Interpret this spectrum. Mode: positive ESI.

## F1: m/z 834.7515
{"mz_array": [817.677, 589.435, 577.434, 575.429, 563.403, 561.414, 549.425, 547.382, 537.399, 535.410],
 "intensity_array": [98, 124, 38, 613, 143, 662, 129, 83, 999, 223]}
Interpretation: Composition C52H100NO6+; not identified further. This scan alone may not settle the call. Much of the strong signal is not assigned to this ion. It comes off at 27.3 min.

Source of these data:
Sample origin: Homo sapiens
Acquired on: LTQ Velos ETD
Study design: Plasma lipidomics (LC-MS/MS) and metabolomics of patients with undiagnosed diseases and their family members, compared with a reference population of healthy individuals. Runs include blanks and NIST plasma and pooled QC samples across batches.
Method: LC-MS/MS lipidomics, positive mode
Material: blood plasma
Clinical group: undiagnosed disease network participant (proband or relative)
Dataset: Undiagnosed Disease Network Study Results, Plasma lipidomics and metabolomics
